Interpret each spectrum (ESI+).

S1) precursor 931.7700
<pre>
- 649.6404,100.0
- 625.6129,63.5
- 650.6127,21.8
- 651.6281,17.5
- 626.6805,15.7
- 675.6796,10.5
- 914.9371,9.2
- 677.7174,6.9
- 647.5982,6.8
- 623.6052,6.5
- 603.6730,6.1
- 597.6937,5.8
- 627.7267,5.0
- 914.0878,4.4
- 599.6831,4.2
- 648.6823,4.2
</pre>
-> Composition C59H104NaO6+; not identified further. This scan alone may not settle the call. Observed at 71.4 min.

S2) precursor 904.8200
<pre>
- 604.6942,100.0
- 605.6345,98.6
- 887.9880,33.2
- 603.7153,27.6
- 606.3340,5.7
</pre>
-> Tentative composition C57H108NO6+. What was isolated is the M+2 isotope of that ion. Observed at 71.4 min.

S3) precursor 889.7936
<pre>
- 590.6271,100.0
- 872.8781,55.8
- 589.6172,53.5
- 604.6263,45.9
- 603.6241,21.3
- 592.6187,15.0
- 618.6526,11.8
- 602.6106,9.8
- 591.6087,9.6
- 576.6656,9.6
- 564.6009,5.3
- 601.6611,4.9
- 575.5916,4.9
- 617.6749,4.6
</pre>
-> Tentative composition C55H105N2O6+. This ion alone may not settle the call. Observed at 71.1 min.

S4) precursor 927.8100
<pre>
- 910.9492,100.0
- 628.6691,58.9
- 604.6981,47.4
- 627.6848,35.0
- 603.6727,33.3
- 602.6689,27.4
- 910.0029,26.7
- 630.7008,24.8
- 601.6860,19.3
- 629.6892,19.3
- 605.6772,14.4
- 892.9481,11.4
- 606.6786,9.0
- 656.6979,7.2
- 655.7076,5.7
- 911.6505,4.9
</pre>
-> Tentative composition C59H108NO6+. What was isolated is the M+1 isotope of that ion. Observed at 71.0 min.

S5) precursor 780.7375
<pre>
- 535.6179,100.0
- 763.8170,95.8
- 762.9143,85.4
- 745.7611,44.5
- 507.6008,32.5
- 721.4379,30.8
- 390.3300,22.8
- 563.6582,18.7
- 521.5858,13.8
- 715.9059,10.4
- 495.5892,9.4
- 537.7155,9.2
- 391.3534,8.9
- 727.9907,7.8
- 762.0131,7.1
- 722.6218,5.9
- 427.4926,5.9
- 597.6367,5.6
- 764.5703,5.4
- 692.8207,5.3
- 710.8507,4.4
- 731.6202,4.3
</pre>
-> Tentative composition C49H98NO5+. This scan alone may not settle the call. Observed at 71.3 min.

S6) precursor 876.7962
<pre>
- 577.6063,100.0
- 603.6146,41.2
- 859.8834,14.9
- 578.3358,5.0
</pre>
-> Composition C55H106NO6+; not identified further. This scan alone may not settle the call. Some main peaks are unassigned, so the spectrum may be mixed. Observed at 71.4 min.

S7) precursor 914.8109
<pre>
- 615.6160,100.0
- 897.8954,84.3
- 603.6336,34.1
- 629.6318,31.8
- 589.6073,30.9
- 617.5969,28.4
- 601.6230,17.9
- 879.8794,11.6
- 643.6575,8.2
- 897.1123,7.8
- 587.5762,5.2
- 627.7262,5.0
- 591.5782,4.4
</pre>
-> Tentative composition C58H108NO6+. Observed at 71.3 min.

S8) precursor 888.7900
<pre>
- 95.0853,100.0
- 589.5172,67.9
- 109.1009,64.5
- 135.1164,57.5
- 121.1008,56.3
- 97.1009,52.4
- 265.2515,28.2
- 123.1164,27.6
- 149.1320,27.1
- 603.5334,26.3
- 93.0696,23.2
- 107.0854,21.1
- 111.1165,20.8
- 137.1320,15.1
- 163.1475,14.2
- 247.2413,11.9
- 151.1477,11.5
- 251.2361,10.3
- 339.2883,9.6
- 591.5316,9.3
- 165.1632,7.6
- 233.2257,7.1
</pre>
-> By mass alone: 165.1632 C12H21+, 163.1475 C12H19+, 151.1477 C11H19+, 149.1320 C11H17+, 137.1320 C10H17+, 135.1164 C10H15+, 123.1164 C9H15+, 121.1008 C9H13+, 111.1165 C8H15+, 109.1009 C8H13+, 107.0854 C8H11+, 97.1009 C7H13+, 95.0853 C7H11+, 93.0696 C7H9+. Observed at 71.1 min.

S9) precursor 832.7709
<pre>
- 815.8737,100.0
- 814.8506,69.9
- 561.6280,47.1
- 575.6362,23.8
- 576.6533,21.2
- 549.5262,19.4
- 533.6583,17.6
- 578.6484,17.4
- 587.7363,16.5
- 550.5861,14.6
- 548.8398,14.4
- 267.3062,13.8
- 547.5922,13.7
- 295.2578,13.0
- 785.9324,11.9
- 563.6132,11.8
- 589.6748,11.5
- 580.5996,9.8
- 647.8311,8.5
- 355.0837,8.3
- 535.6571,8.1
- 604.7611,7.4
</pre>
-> Tentative composition C53H102NO5+. Observed at 71.4 min.

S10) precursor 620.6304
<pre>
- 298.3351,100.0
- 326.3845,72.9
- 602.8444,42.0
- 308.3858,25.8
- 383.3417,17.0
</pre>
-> Tentative composition C41H82NO2+. This scan alone may not settle the call. Observed at 71.1 min.

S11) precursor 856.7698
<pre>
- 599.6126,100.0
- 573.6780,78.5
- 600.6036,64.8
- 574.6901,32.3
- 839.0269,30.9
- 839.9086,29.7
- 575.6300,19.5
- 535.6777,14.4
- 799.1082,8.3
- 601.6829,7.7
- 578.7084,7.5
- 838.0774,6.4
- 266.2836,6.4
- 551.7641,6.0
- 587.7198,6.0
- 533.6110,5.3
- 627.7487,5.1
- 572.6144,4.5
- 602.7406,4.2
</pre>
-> Tentative composition C55H102NO5+. Observed at 71.4 min.

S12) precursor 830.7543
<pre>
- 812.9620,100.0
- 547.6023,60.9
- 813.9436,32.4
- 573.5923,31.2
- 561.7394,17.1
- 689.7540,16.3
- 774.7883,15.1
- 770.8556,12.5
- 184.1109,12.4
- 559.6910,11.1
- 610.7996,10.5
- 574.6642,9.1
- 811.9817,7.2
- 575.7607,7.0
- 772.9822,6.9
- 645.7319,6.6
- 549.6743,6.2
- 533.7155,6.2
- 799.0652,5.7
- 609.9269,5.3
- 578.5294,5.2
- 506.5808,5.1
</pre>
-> Tentative composition C53H100NO5+. This scan alone may not settle the call. Observed at 71.2 min.

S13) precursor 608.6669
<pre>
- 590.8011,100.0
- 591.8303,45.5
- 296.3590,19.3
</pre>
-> Tentative composition C41H86NO+. Observed at 71.3 min.

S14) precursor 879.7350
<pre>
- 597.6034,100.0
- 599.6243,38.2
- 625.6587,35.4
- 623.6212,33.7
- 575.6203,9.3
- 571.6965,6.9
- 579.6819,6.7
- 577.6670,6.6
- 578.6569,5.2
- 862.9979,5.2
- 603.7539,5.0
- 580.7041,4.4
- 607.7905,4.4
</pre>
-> Composition C55H100NaO6+; not identified further. This scan alone may not settle the call. Observed at 71.0 min.

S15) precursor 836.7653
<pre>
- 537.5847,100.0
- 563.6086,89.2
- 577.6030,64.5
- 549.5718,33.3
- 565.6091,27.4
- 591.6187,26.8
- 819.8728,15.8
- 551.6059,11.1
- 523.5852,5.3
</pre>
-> Composition C52H102NO6+; not identified further. This scan alone may not settle the call. (p = 0.98). Observed at 71.1 min.
Fragment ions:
563.6086 C39H79O+

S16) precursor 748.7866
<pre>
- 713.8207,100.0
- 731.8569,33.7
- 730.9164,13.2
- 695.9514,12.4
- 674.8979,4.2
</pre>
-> Tentative composition C50H102NO2+. This scan alone may not settle the call. Some main peaks are unassigned, so the spectrum may be mixed. Observed at 71.2 min.

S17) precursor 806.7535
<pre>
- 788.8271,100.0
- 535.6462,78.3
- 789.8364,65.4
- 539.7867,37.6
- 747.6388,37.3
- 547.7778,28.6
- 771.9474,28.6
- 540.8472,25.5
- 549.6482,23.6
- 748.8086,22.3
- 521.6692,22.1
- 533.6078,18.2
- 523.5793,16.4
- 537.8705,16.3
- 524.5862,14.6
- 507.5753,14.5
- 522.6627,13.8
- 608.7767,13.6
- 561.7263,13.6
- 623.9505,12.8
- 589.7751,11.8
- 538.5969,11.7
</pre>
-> Tentative composition C51H100NO5+. This scan alone may not settle the call. Observed at 71.3 min.

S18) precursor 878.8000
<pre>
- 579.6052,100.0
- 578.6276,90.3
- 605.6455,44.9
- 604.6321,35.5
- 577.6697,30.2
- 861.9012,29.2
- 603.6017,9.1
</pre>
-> Tentative composition C55H106NO6+. What was isolated is the M+2 isotope of that ion. Observed at 71.4 min.

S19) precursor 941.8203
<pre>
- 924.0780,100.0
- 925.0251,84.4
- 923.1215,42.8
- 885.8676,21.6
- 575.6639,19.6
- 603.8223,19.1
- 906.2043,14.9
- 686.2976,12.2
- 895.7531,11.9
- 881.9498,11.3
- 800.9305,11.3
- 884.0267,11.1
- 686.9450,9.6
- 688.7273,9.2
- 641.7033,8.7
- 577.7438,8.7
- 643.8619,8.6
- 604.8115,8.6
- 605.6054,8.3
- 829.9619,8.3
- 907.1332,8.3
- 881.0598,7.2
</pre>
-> Tentative composition C59H109N2O6+. This ion alone may not settle the call. Some main peaks are unassigned, so the spectrum may be mixed. Observed at 70.9 min.

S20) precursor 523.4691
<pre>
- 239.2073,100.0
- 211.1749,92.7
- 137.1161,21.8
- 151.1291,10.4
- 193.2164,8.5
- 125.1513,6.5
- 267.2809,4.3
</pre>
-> Composition C33H63O4+; not identified further. This scan alone may not settle the call. Observed at 70.8 min.

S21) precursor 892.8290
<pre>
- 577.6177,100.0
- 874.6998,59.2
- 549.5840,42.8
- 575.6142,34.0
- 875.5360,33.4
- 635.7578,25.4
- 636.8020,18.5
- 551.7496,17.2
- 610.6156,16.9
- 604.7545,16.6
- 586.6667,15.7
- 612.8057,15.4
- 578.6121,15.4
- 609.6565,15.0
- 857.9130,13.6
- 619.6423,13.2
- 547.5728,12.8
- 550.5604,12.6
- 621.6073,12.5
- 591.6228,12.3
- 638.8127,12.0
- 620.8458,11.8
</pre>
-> Tentative composition C56H110NO6+. Observed at 70.8 min.

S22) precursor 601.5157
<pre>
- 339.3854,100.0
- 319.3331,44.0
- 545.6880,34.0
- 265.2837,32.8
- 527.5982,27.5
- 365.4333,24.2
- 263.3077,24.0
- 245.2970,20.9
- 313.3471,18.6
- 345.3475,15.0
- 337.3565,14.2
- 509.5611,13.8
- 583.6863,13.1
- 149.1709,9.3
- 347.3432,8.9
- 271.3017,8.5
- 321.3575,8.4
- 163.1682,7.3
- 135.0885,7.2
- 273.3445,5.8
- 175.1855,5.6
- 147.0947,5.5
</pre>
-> Composition C39H69O4+; not identified further. This scan alone may not settle the call. Observed at 71.2 min.

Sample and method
Organism or sample type: Homo sapiens
Mass spectrometer: LTQ Orbitrap Velos
Study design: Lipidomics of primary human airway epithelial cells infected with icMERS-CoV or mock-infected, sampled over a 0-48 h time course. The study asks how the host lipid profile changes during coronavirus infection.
This injection: treatment: icMERS-CoV infection; method: lipidomics LC-MS/MS positive mode, HSS T3 column, LTQ Orbitrap Velos; material: primary human airway epithelial cells; time: 24 h
Title: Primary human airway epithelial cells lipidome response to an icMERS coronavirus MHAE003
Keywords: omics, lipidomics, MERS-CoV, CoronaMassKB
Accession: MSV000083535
